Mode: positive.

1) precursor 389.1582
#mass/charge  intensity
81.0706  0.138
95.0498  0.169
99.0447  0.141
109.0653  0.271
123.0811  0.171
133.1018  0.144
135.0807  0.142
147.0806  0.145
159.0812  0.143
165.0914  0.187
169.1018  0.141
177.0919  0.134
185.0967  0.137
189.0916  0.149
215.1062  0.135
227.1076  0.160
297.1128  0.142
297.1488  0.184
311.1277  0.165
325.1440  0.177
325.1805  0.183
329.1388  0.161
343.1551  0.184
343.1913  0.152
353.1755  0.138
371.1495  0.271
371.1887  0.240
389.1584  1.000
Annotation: Tentative composition C21H25O7+. tR 236 s.
Peaks:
  389.1584 = C21H25O7+ precursor
  371.1495 = C21H23O6+ (H2O lost)
  343.1551 = C20H23O5+ (CH2O2 lost)
  329.1388 = C19H21O5+ (C2H4O2 lost)
  325.1440 = C20H21O4+ (CH2O2 + H2O lost)
  311.1277 = C19H19O4+ (C2H6O3 lost)
  297.1488 = C19H21O3+ (C2H4O4 lost)
  297.1128 = C18H17O4+ (C3H8O3 lost)
  227.1076 = C15H15O2+ (C6H10O5 lost)
  215.1062 = C14H15O2+ (C7H10O5 lost)
  189.0916 = C12H13O2+
  185.0967 = C13H13O+
  177.0919 = C11H13O2+
  169.1018 = C13H13+
  165.0914 = C10H13O2+
  159.0812 = C11H11O+
  147.0806 = C10H11O+
  135.0807 = C9H11O+
  133.1018 = C10H13+
  123.0811 = C8H11O+
  109.0653 = C7H9O+
  99.0447 = C5H7O2+
  95.0498 = C6H7O+
  81.0706 = C6H9+
Structure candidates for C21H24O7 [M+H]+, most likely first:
  COC(=O)C1(C)CCCC2C1CC1OC(=O)C23CC(c2ccoc2)OC(=O)C13, p=5%
  COC(=O)C12CCCC3=C1C(CC(C)C31CC(c3ccoc3)OC1=O)OC2O, p=3%
  COC(=O)C12CCC(C)C3(CC(c4ccoc4)OC3=O)C1CCC=C2C(=O)O, p=3%
  not listed, p=89%

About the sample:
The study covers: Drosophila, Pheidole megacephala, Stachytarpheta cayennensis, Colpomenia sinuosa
Acquired on: Q Exactive
This injection: extract: methanol (100%); latitude and longitude as deposited: 21.63 N, 158.05 W; method: C18 reverse phase, positive mode, Q Exactive; material: seawater dissolved organic matter
Title: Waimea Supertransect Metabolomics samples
